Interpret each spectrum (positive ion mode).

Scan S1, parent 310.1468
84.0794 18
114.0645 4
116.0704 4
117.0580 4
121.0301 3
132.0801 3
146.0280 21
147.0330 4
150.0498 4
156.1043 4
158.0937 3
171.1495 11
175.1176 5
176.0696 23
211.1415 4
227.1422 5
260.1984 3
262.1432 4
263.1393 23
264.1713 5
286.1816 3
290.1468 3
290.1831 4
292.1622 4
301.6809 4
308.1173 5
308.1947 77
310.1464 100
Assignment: Best ion formula, uncertain: C16H24NO3S+. This scan alone may not settle the call. Eluted at 128 s.

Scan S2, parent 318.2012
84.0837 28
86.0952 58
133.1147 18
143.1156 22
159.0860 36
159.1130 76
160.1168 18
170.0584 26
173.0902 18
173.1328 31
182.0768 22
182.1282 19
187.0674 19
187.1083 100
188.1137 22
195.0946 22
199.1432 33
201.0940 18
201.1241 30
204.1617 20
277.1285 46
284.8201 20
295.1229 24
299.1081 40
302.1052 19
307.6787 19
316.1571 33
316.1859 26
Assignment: Best ion formula, uncertain: C14H28N3O5+. This scan alone may not settle the call. Eluted at 127 s.

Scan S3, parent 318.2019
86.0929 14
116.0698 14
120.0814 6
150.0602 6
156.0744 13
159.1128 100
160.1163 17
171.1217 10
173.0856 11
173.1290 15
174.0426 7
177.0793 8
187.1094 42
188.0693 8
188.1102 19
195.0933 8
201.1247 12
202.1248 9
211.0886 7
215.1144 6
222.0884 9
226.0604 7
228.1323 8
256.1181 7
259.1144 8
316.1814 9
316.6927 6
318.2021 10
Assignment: Ion C14H28N3O5+, likely [M+H]+ of C14H27N3O5; structure open. Eluted at 130 s.

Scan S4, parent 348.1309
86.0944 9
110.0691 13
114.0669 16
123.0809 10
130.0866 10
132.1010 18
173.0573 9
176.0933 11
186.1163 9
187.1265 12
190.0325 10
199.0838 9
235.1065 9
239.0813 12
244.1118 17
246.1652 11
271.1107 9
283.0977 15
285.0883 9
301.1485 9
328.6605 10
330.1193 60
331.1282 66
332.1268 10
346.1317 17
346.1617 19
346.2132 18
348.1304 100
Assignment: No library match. Formula: undetermined. Fragments with one fitting formula: 130.0866 C6H12NO2+, 123.0809 C8H11O+. Eluted at 128 s.

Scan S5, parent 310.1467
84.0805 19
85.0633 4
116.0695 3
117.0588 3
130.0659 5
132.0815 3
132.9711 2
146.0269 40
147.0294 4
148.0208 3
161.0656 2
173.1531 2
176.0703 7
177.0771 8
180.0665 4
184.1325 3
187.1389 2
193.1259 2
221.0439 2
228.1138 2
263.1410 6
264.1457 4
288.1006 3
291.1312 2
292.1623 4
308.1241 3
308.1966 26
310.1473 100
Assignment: Ion C16H24NO3S+, likely [M+H]+ of C16H23NO3S; structure open. This scan alone may not settle the call. Eluted at 126 s.
Assigned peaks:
310.1473 = C16H24NO3S+ precursor
184.1325 = C10H18NO2+
180.0665 = C9H10NO3+
176.0703 = C10H10NO2+
173.1531 = C10H21O2+
148.0208 = C8H6NS+
146.0269 = C5H8NO2S+
132.0815 = C9H10N+
130.0659 = C9H8N+
84.0805 = C5H10N+

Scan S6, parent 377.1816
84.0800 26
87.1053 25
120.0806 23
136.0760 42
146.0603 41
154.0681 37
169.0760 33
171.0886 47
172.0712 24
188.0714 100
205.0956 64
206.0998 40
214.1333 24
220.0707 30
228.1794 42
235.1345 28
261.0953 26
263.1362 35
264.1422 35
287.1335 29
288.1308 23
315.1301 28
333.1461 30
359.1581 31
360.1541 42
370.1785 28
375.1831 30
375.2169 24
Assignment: Best ion formula, uncertain: C18H25N4O5+. Eluted at 119 s.

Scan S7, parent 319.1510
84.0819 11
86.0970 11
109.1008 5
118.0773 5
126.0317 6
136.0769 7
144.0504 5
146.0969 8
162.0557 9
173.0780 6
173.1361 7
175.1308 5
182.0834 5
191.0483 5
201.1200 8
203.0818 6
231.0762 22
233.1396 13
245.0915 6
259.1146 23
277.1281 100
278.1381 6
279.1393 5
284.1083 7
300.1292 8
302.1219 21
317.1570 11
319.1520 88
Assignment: Best ion formula, uncertain: C14H19N6O3+. This scan alone may not settle the call. Eluted at 123 s.

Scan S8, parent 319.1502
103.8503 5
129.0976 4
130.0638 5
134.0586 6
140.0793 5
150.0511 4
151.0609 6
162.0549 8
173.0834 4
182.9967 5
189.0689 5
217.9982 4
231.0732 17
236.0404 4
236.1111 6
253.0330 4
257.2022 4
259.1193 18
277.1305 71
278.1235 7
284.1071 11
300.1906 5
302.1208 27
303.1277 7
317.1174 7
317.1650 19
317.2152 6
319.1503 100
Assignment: Best ion formula, uncertain: C14H19N6O3+. This scan alone may not settle the call. Eluted at 122 s.
Assigned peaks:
319.1503 = C14H19N6O3+ precursor
277.1305 = C13H17N4O3+ (loss of CH2N2)
259.1193 = C13H15N4O2+ (loss of CH4N2O)
162.0549 = C9H8NO2+
151.0609 = C6H7N4O+

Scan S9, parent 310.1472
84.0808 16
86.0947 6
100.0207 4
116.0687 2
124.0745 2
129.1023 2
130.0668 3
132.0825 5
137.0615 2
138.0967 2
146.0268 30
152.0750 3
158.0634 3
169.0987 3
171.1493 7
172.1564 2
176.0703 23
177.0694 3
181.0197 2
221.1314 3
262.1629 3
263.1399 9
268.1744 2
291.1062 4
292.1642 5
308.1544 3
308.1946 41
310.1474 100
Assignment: Best ion formula, uncertain: C16H24NO3S+. This scan alone may not settle the call. Eluted at 127 s.

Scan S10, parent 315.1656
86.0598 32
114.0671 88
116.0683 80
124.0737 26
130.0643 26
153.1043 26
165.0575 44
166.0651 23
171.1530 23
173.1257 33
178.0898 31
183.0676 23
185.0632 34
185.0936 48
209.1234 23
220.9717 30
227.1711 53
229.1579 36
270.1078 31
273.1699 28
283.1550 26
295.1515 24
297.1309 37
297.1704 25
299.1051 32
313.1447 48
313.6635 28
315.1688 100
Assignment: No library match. Formula: undetermined. Neutral losses: C2H7N to 270.1078. Fragments with one fitting formula: 86.0598 C4H8NO+. Eluted at 118 s.

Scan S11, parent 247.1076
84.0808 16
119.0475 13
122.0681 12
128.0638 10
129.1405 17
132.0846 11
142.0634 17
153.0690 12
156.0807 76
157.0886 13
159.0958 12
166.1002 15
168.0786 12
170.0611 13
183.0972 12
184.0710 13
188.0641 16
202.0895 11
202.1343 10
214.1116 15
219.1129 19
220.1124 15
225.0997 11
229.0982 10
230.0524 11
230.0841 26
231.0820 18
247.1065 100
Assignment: The ion is C13H15N2O3+. Eluted at 118 s.

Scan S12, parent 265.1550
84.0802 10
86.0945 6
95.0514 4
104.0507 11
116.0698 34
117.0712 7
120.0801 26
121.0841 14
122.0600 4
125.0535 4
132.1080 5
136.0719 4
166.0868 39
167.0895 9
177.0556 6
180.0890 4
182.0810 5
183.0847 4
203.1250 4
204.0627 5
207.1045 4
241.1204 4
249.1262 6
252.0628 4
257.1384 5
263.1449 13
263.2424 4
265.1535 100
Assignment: Best ion formula, uncertain: C14H21N2O3+. Class: Carboxylic acids and derivatives. Eluted at 128 s.
Assigned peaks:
265.1535 = C14H21N2O3+ precursor
182.0810 = C9H12NO3+ (loss of C5H9N)
180.0890 = C9H12N2O2+•
177.0556 = C10H9O3+ (loss of C4H12N2)
166.0868 = C9H12NO2+ (loss of C5H9NO)
122.0600 = C7H8NO+
120.0801 = C8H10N+
116.0698 = C5H10NO2+
84.0802 = C5H10N+
Chance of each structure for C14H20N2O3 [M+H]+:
2-(5-aminopentanoylamino)-3-phenylpropanoic acid, NCCCCC(=O)NC(Cc1ccccc1)C(=O)O: 19%
2-[3-(ethylamino)propanoylamino]-3-phenylpropanoic acid, CCNCCC(=O)NC(Cc1ccccc1)C(=O)O: 6%
Valylphenylalanine, CC(C)C(N)C(=O)NC(Cc1ccccc1)C(=O)O: 5%
none of these: 70%

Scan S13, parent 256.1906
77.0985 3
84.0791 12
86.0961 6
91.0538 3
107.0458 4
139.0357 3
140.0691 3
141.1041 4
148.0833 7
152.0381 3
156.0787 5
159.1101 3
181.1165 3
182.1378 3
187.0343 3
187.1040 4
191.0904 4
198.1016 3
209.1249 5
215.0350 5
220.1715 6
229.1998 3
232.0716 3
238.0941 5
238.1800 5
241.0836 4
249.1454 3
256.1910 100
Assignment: Best ion formula, uncertain: C14H26NO3+. Eluted at 129 s.

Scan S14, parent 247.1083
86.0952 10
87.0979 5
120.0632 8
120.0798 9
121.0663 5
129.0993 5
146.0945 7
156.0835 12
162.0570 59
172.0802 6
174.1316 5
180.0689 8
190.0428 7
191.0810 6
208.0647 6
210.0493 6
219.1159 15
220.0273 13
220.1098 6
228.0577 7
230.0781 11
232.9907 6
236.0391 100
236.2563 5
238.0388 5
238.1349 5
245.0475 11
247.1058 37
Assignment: Best ion formula, uncertain: C13H15N2O3+. This scan alone may not settle the call. Some main peaks are unassigned, so the spectrum may be mixed. Eluted at 121 s.

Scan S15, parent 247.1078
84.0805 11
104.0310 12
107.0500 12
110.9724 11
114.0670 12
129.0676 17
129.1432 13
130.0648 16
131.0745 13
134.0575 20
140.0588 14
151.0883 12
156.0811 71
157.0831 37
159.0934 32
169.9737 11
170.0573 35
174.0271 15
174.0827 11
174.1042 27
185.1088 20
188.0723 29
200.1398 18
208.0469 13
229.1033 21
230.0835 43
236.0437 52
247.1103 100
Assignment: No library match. Formula: undetermined. Fragments with one fitting formula: 156.0811 C11H10N+, 130.0648 C9H8N+, 84.0805 C5H10N+. Commonly read as 130.0648 (indole methylene), 84.0805 (lysine or pipecolate immonium), though other structures fit. Eluted at 119 s.

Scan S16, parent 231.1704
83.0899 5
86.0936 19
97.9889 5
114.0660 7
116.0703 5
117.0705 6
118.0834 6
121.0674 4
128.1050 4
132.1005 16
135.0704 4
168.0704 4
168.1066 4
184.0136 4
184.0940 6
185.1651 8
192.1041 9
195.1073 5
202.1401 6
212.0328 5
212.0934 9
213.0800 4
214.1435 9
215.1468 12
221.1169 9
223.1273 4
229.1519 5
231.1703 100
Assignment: Best ion formula, uncertain: C11H23N2O3+. Eluted at 117 s.

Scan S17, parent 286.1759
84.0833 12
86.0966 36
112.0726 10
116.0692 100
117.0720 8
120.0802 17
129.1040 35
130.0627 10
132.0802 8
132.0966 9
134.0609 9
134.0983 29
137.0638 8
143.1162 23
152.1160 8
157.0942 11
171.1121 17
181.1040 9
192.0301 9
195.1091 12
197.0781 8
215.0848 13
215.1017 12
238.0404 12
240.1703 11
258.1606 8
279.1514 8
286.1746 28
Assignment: Ion C13H24N3O4+, likely [M+H]+ of C13H23N3O4; structure open. Eluted at 125 s.

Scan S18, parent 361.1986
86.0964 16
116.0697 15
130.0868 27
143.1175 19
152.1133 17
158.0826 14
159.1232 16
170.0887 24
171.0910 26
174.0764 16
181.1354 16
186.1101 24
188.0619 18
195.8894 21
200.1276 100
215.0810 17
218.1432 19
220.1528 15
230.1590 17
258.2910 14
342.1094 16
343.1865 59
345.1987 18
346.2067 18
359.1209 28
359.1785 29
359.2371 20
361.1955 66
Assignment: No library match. Formula: undetermined. Neutral losses: C6H12O6 to 181.1354. Fragments with one fitting formula: 171.0910 C11H11N2+, 130.0868 C6H12NO2+, 86.0964 C5H12N+. Commonly read as 86.0964 (leucine or isoleucine immonium), though other structures fit. Eluted at 120 s.

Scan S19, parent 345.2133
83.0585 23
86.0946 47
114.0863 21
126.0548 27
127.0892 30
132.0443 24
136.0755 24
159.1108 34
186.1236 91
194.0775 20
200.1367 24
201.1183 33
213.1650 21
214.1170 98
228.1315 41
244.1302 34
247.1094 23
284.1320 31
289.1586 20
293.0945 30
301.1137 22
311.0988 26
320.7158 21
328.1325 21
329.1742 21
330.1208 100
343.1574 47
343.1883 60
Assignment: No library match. Formula: undetermined. Fragments with one fitting formula: 136.0755 C8H10NO+, 126.0548 C6H8NO2+. Commonly read as 136.0755 (tyrosine immonium), though other structures fit. Eluted at 129 s.

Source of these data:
Organism or sample type: Mus musculus
Instrument: maXis
Preparation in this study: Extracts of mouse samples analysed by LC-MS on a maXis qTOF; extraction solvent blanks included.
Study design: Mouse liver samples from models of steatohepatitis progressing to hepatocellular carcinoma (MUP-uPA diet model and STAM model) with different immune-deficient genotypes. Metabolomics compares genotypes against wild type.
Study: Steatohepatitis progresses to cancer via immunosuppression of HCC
Tags: HCC, NAFLD, NASH
Repository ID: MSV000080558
